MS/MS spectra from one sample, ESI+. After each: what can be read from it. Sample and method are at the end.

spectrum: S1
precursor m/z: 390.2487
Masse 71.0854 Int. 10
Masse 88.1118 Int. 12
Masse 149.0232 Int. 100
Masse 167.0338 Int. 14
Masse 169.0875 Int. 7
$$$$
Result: Low-mass fragments fit 88.1118 C5H14N+, 71.0854 C5H11+. No confident formula. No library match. tR 16.1 min. Energy setting: 30.

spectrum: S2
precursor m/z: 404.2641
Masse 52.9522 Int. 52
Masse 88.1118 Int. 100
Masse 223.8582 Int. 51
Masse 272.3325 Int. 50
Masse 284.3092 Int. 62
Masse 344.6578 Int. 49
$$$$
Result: Best ion formula, uncertain: C20H38NO7+. Another ion of the same compound would help confirm this. Some main peaks are unassigned, so the spectrum may be mixed. tR 16.1 min. Energy setting: 30.

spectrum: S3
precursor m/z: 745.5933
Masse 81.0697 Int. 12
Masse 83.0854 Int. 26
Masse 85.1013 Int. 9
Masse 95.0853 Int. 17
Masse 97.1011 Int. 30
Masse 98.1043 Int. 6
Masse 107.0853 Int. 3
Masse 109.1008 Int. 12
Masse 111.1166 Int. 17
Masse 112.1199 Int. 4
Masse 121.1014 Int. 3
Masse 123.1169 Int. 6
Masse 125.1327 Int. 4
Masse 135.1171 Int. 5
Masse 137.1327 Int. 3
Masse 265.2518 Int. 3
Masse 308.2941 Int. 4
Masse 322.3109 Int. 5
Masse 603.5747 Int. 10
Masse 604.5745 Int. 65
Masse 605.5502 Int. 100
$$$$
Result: The ion is C42H83NO7P+. Class: Glycerophospholipids. What was isolated is the M+1 isotope of that ion. Confidence 0.98. tR 16.0 min. Energy setting: 30.

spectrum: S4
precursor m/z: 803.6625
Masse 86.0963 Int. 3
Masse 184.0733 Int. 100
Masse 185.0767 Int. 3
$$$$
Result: Best ion formula, uncertain: C45H92N2O7P+. Confidence 0.72. tR 16.1 min. Energy setting: 30.
Peaks: 184.0733 C5H15NO4P+

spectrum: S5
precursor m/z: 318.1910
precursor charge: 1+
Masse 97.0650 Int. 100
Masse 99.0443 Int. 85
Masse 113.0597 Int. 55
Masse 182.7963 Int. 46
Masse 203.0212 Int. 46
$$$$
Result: Best ion formula, uncertain: C15H28NO6+. Confidence 0.86. tR 16.0 min. Energy setting: 30.
Peaks: 97.0650 C6H9O+ | 99.0443 C5H7O2+ | 113.0597 C6H9O2+

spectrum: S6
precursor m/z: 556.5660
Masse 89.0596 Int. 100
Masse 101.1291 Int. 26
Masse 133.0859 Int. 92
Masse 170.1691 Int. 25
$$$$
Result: Best ion formula, uncertain: C35H74NO3+. Confidence 0.85. tR 16.1 min. Energy setting: 30.

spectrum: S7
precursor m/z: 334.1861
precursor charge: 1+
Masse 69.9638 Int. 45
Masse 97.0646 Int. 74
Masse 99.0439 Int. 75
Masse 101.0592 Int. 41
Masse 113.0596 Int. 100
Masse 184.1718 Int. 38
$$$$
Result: Best ion formula, uncertain: C15H28NO7+. This scan alone may not settle the call. Confidence 0.73. tR 16.1 min. Energy setting: 30.
Peaks: 97.0646 C6H9O+ | 99.0439 C5H7O2+ | 101.0592 C5H9O2+ | 113.0596 C6H9O2+

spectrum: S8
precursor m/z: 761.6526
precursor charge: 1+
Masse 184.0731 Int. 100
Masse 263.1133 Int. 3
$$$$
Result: Likely the lipid SM 38:0;O2 (C43H89N2O6P, [M+H]+). Confidence 0.86. tR 16.1 min. Energy setting: 30.
Peaks: 184.0731 C5H15NO4P+

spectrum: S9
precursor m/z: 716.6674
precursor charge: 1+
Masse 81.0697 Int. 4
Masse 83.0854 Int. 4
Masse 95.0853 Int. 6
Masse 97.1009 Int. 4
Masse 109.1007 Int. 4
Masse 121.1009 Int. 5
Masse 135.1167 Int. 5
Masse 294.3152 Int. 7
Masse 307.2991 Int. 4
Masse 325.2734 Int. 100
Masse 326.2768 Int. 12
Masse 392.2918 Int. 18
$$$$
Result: Low-mass fragments fit 95.0853 C7H11+. Tentative formulas, best first: C43H91NO4P+ (90% of fragment height). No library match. The spectrum may be mixed. tR 16.1 min. Energy setting: 30.

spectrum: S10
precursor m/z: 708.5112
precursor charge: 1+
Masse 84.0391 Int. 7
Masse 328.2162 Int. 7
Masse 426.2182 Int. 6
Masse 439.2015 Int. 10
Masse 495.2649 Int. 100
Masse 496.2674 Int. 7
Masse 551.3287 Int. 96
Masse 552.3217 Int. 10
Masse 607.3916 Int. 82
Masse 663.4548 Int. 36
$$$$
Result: Tentative formulas, best first: C44H71NO4P+ (78% of fragment height). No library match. tR 16.0 min. Energy setting: 30.

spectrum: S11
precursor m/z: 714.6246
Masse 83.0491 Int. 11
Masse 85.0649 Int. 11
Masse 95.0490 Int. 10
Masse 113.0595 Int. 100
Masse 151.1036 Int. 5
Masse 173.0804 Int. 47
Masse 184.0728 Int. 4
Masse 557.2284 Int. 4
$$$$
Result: Ion C42H84NO7+, likely [M+NH4]+ of C42H80O7; structure open. Confidence 0.75. The spectrum may be mixed. tR 16.1 min. Energy setting: 30.
Peaks: 83.0491 C5H7O+ | 85.0649 C5H9O+ | 95.0490 C6H7O+ | 113.0595 C6H9O2+ | 173.0804 C8H13O4+

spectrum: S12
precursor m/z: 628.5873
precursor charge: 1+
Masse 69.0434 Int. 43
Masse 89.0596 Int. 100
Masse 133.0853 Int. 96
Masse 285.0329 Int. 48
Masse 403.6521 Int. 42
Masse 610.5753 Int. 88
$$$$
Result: A weak lead: Cer 38:0;O4, C38H77NO5, [M+H]+. Confidence 0.69. The spectrum may be mixed. tR 16.1 min. Energy setting: 30.
Peaks: 610.5753 C38H76NO4+ loss of H2O

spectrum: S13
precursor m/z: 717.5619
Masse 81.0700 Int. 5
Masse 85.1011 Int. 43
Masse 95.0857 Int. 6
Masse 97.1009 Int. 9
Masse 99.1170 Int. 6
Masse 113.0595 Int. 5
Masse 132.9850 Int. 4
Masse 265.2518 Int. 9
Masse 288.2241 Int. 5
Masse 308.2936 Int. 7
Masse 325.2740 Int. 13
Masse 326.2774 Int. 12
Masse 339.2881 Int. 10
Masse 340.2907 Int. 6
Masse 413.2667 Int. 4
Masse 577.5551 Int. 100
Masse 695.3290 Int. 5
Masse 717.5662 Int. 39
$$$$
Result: The ion is C40H79NO7P+. Class: Glycerophospholipids. What was isolated is the M+1 isotope of that ion. Confidence 0.95. tR 16.0 min. Energy setting: 30.

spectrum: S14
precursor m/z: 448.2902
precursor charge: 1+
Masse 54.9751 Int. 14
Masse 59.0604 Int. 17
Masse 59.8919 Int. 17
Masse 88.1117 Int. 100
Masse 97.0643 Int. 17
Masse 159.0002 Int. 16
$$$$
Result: Low-mass fragments fit 97.0643 C6H9O+, 88.1117 C5H14N+, 59.0604 C2H7N2+. No confident formula. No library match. tR 16.0 min. Energy setting: 30.

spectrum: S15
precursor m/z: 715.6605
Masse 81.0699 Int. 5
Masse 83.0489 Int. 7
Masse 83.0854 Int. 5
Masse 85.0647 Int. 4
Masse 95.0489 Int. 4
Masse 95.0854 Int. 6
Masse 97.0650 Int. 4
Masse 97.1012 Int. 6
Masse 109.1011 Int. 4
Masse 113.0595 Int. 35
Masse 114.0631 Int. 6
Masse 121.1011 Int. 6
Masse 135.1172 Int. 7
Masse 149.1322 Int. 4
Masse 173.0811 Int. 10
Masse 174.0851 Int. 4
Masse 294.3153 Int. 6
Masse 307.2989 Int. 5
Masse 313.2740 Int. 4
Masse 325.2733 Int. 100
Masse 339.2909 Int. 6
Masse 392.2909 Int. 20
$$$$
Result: Low-mass fragments fit 121.1011 C9H13+, 113.0595 C6H9O2+, 97.1012 C7H13+, 95.0854 C7H11+, 83.0854 C6H11+, 83.0489 C5H7O+, 81.0699 C6H9+. Tentative formulas, best first: C47H87O4+ (78% of fragment height). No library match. tR 16.1 min. Energy setting: 30.

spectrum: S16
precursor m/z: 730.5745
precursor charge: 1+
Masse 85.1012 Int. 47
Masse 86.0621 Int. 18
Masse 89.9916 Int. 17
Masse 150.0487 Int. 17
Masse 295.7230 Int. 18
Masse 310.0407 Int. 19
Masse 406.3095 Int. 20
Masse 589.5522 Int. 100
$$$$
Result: Best ion formula, uncertain: C41H81NO7P+. tR 16.1 min. Energy setting: 30.

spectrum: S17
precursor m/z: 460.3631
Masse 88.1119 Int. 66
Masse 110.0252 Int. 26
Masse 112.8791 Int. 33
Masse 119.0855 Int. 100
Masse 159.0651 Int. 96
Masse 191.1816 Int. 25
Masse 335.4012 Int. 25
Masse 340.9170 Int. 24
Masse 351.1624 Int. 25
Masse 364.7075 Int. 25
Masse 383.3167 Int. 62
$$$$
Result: The ion is C25H50NO6+. This scan alone may not settle the call. Confidence 0.95. The spectrum may be mixed. tR 16.1 min. Energy setting: 30.
Peaks: 119.0855 C9H11+ | 159.0651 C7H11O4+

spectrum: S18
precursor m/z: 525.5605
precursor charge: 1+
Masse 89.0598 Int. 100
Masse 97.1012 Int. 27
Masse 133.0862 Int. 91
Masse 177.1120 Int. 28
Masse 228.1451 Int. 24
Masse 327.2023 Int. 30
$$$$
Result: Low-mass fragments fit 97.1012 C7H13+, 89.0598 C4H9O2+. Often a marker: 89.0598 (polyethylene glycol unit); isomers are possible. No confident formula. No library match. tR 16.1 min. Energy setting: 30.

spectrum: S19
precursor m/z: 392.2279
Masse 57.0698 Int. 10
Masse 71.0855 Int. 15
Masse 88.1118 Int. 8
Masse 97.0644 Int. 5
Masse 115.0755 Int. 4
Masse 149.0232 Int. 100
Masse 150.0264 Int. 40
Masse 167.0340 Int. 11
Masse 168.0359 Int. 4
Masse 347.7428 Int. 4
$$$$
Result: Best ion formula, uncertain: C18H34NO8+. The call may need more than this one scan. Confidence 0.73. The spectrum may be mixed. tR 16.1 min. Energy setting: 30.
Peaks: 57.0698 C4H9+ | 71.0855 C5H11+ | 97.0644 C6H9O+ | 149.0232 C8H5O3+ | 167.0340 C8H7O4+

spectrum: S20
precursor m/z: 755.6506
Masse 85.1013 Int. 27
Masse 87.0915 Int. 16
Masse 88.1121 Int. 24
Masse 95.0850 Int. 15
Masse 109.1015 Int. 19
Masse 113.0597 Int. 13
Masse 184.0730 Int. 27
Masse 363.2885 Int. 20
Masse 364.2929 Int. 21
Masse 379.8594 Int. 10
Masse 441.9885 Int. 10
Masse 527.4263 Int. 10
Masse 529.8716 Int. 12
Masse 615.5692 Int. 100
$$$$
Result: Best ion formula, uncertain: C44H87N2O7+. Another ion of the same compound would help confirm this. Confidence 0.70. The spectrum may be mixed. tR 16.1 min. Energy setting: 30.
Peaks: 85.1013 C6H13+ | 87.0915 C4H11N2+ | 88.1121 C5H14N+ | 95.0850 C7H11+ | 109.1015 C8H13+ | 113.0597 C6H9O2+ | 184.0730 C9H12O4+• | 363.2885 C23H39O3+ | 615.5692 C41H75O3+

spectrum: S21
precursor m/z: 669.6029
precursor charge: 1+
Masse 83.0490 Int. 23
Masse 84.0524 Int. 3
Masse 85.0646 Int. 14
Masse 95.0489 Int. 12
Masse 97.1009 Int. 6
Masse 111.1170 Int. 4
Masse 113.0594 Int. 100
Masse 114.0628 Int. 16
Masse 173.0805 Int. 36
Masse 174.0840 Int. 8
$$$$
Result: Ion C41H81O6+, likely [M+H]+ of C41H80O6; structure open. Confidence 0.76. tR 16.1 min. Energy setting: 30.
Peaks: 83.0490 C5H7O+ | 85.0646 C5H9O+ | 95.0489 C6H7O+ | 97.1009 C7H13+ | 111.1170 C8H15+ | 113.0594 C6H9O2+ | 173.0805 C8H13O4+

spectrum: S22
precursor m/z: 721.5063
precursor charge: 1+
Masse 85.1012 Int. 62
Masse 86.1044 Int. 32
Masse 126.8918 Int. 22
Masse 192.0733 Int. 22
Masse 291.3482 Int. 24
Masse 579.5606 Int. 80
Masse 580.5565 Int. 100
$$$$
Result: Best ion formula, uncertain: C44H70N2O4P+. Another ion of the same compound would help confirm this. Some main peaks are unassigned, so the spectrum may be mixed. tR 16.1 min. Energy setting: 30.

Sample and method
Source: Caenorhabditis elegans
Mass spectrometer: Thermo Orbitrap ID-X Tribrid
Run details: method: positive mode lipidomics, C18; medium: NGM plates with OP50, 51 mM NaCl; material: whole worms (day 1 adults); time: day 1 adult; genotype: osm-8(dr170) ptr-23(dr180) double mutant; chromatography: Reversed phase; Thermo Accucore Vanquish C18+ UHPLC (100 x 2.1mm, 1.5um)
Study: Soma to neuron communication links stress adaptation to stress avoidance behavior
